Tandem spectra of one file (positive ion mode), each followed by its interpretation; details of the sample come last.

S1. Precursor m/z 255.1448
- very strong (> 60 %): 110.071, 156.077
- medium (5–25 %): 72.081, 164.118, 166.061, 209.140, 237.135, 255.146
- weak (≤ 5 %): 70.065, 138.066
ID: Likely valylhistidine, CC(C)C(N)C(=O)NC(Cc1cnc[nH]1)C(=O)O or a close isomer (C11H18N4O3, [M+H]+). Class: Carboxylic acids and derivatives. Estimated probability 0.72. It comes off at 0.2 min.
Peaks:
- 70.065: C4H8N+
- 72.081: C4H10N+
- 110.071: C5H8N3+
- 138.066: C6H8N3O+
- 156.077: C6H10N3O2+ (loss of C5H9NO)
- 164.118: C9H14N3+ (loss of C2H5NO3)
- 166.061: C7H8N3O2+ (loss of C4H11NO)
- 209.140: C10H17N4O+ (loss of CH2O2)
- 237.135: C11H17N4O2+ (loss of H2O)
- 255.146: C11H19N4O3+ precursor
Candidates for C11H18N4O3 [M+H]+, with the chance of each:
- valylhistidine, CC(C)C(N)C(=O)NC(Cc1cnc[nH]1)C(=O)O (72%)
- other (28%)

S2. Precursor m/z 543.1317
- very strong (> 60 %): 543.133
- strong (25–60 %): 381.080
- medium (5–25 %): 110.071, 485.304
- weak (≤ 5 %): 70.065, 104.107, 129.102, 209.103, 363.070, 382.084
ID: Likely formula C21H28O15 ([M+Na]+, ion C21H28NaO15+). This scan alone may not settle the call. Estimated probability 0.88. It comes off at 0.2 min.
Peaks:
- 363.070: C15H16NaO9+
- 381.080: C15H18NaO10+
- 543.133: C21H28NaO15+ precursor

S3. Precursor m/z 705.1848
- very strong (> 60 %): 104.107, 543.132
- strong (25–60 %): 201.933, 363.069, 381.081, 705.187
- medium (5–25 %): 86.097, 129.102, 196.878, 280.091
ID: Composition C27H38NaO20+; not identified further. This scan alone may not settle the call. It comes off at 0.3 min.

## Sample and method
Species: Mus musculus
MS platform: Q Exactive
Sample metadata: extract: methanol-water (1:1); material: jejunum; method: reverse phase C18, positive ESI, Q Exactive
Dataset: ABX 3D Mouse Plates 1-16
Repository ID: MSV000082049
